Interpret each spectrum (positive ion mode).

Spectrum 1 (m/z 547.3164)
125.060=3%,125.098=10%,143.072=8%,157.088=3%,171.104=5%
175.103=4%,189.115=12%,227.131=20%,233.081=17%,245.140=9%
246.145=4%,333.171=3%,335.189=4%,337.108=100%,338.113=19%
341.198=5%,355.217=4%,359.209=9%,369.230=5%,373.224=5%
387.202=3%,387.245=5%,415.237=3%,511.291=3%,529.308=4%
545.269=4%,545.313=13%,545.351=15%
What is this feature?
Tentative formulas, best first: C33H43N2O5+ (score 0.13, explains 85%). Small ions: 125.098 C8H13O+. RT 5.3 min.

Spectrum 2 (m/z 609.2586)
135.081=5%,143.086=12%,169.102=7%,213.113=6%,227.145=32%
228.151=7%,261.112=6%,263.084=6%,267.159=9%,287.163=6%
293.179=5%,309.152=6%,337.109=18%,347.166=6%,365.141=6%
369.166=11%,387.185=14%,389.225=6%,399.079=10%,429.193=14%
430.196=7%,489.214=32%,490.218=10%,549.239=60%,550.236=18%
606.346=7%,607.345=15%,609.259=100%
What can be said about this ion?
C28H42NaO13+; most likely C28H42O13 as [M+Na]+. No structure assigned. A better scan would help confirm this. Estimated probability 0.89. RT 5.3 min.
Assigned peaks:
- 609.259 = C28H42NaO13+ (precursor)
- 549.239 = C28H37O11+
- 369.166 = C20H26NaO5+
- 347.166 = C14H28NaO8+
- 337.109 = C11H22NaO10+
- 227.145 = C16H19O+
- 213.113 = C11H17O4+
- 169.102 = C13H13+
- 143.086 = C11H11+
- 135.081 = C9H11O+

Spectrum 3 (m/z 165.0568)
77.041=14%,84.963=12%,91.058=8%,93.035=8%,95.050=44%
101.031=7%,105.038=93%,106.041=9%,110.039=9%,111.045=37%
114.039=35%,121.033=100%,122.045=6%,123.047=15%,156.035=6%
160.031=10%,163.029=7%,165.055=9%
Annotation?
Composition C9H9O3+; not identified further. A better scan would help confirm this. Much of the strong signal is not assigned to this ion. RT 5.2 min.

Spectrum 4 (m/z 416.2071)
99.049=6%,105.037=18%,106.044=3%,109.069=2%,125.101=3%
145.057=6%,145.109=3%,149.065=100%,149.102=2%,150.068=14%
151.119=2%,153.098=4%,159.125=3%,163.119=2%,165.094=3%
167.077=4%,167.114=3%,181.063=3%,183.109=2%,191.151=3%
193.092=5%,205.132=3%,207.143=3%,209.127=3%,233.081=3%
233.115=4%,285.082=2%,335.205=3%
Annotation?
Ion formula probably C23H30NO6+. This ion alone may not settle the call. Much of the strong signal is not assigned to this ion. RT 4.5 min.

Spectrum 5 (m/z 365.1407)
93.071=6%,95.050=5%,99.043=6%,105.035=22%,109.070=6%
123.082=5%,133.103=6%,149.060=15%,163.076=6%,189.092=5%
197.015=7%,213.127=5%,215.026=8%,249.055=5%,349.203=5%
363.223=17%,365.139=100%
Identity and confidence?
Tentatively Di(propylene glycol) dibenzoate, CC(COCC(C)OC(=O)c1ccccc1)OC(=O)c1ccccc1 or a related isomer (C20H22O5, [M+Na]+). A better scan would help confirm this. Estimated probability 0.57. RT 5.3 min.
Assigned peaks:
- 365.139 = C20H22NaO5+ (precursor)
- 249.055 = C14H10NaO3+
- 189.092 = C12H13O2+
- 163.076 = C10H11O2+
- 149.060 = C9H9O2+
- 123.082 = C8H11O+
- 105.035 = C7H5O+
- 95.050 = C6H7O+
- 93.071 = C7H9+
Structure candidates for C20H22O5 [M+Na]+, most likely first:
- Di(propylene glycol) dibenzoate, CC(COCC(C)OC(=O)c1ccccc1)OC(=O)c1ccccc1 0.10
- 3-(3-benzoyloxypropoxy)propyl benzoate, O=C(OCCCOCCCOC(=O)c1ccccc1)c1ccccc1 0.05
- 2-(2-benzoyloxypropoxy)propyl benzoate, CC(COC(=O)c1ccccc1)OCC(C)OC(=O)c1ccccc1 0.04
- [2-(benzoyloxymethyl)-2-(hydroxymethyl)butyl] benzoate, CCC(CO)(COC(=O)c1ccccc1)COC(=O)c1ccccc1 0.03
- not listed 0.78

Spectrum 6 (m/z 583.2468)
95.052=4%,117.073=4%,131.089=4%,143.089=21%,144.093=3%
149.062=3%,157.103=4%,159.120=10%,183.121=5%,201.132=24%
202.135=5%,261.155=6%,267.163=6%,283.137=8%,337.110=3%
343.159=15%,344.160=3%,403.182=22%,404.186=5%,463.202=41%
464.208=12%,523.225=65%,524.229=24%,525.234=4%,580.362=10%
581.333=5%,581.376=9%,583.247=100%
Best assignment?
Tentative formulas, best first: C26H39N4O9S+ (score 0.26, explains 85%). Mass differences fit C2H4O2 to 523.225, C6H12O6 to 403.182. RT 5.0 min.

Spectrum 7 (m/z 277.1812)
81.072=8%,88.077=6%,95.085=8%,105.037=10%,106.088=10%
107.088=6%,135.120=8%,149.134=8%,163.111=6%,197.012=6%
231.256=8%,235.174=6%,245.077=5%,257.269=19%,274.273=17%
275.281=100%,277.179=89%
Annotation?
Ion formula probably C17H25O3+. A better scan would help confirm this. Much of the strong signal is not assigned to this ion. RT 5.3 min.

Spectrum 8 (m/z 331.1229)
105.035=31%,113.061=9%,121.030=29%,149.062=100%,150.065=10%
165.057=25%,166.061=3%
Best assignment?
Tentative formulas, best first: C16H19N4O2S+ (score 0.43, explains 97%). RT 5.2 min.

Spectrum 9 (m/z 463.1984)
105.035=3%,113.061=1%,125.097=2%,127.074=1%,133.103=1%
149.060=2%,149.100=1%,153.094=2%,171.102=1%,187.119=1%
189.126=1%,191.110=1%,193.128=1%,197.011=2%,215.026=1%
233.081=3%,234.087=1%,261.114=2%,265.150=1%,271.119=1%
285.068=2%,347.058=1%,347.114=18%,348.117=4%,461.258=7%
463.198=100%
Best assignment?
Ion formula probably C22H32NaO9+. A better scan would help confirm this. Estimated probability 0.75. RT 5.3 min.
Assigned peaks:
- 463.198 = C22H32NaO9+ (precursor)
- 347.114 = C16H20NaO7+
- 261.114 = C15H17O4+
- 197.011 = C8H5O6+
- 171.102 = C9H15O3+
- 149.060 = C9H9O2+
- 133.103 = C10H13+
- 125.097 = C8H13O+
- 113.061 = C6H9O2+
- 105.035 = C7H5O+

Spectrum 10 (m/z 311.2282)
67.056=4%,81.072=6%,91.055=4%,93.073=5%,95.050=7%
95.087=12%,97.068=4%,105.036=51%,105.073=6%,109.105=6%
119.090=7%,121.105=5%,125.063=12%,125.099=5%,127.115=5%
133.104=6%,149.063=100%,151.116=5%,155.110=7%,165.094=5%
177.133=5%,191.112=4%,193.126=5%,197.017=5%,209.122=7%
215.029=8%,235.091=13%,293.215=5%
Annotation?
Small ions: 95.087 C7H11+, 81.072 C6H9+. RT 5.0 min.

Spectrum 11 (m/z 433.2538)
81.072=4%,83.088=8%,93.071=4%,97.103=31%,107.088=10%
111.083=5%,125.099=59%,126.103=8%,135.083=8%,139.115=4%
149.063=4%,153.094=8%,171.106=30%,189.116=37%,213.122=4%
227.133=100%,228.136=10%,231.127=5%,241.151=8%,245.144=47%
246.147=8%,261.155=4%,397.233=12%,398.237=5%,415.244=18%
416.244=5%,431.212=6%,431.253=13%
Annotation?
Mass differences fit H2O to 415.244, 2 H2O to 397.233. Small ions: 97.103 C7H13+. RT 4.9 min.

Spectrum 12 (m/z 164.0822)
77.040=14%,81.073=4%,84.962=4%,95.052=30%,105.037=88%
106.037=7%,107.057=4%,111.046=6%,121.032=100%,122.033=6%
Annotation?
Ion formula probably C8H10N3O+. Much of the strong signal is not assigned to this ion. RT 5.1 min.

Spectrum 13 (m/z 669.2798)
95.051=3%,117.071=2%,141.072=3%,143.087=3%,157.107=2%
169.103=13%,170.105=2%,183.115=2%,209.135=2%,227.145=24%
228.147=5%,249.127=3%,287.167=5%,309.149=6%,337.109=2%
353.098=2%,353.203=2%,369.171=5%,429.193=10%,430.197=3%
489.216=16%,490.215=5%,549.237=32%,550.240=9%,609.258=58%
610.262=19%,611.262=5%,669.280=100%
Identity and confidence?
Ion formula probably C30H46NaO15+. A better scan would help confirm this. Estimated probability 0.71. RT 5.3 min.
Assigned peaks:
- 669.280 = C30H46NaO15+ (precursor)
- 369.171 = C20H26NaO5+
- 287.167 = C18H23O3+
- 227.145 = C16H19O+
- 169.103 = C13H13+
- 143.087 = C11H11+
- 141.072 = C11H9+
- 95.051 = C6H7O+

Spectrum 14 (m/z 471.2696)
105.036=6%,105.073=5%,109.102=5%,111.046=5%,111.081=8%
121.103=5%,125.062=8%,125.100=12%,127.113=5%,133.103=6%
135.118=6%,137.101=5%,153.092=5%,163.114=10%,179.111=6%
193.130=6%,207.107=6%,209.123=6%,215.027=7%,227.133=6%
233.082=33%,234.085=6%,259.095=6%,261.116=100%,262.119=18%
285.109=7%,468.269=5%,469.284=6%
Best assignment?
Small ions: 135.118 C10H15+, 121.103 C9H13+. RT 5.0 min.

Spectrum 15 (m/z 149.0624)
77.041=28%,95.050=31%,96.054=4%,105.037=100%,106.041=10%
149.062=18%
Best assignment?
Tentative formulas, best first: C6H13O2S+ (score 0.27, explains 80%). RT 5.1 min.

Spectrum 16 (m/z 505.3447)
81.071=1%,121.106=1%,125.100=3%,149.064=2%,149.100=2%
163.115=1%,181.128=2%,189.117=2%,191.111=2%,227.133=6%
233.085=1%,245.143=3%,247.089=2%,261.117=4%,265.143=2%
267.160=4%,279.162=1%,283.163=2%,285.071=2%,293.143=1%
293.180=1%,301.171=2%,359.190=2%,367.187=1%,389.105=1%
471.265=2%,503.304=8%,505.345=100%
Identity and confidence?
Small ions: 81.071 C6H9+. RT 5.0 min.

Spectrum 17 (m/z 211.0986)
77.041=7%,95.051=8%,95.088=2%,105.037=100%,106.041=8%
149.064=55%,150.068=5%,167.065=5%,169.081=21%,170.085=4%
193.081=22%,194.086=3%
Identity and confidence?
Composition C11H15O4+; not identified further. A better scan would help confirm this. Much of the strong signal is not assigned to this ion. RT 4.8 min.

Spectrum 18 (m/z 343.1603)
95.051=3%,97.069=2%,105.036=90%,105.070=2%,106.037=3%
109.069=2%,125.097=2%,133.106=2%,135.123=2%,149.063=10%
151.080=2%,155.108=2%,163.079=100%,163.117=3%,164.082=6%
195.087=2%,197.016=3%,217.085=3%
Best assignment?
Ion formula probably C20H24ClN2O+. A better scan would help confirm this. Much of the strong signal is not assigned to this ion. RT 5.0 min.

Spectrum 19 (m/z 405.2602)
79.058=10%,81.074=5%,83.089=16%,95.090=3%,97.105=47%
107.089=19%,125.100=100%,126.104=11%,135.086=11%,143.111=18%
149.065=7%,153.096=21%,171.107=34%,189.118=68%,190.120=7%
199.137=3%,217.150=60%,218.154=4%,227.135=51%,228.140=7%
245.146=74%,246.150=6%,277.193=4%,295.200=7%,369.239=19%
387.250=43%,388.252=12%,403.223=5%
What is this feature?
Mass differences fit H2O to 387.250, 2 H2O to 369.239. RT 4.7 min.

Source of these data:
Source: Homo sapiens
Mass spectrometer: maXis
Preparation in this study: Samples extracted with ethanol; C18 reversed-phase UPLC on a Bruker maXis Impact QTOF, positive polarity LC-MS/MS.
Material: oral cavity swab
Method: C18 RP-UPLC maXis Impact positive mode
Clinical group: healthy late preterm infant
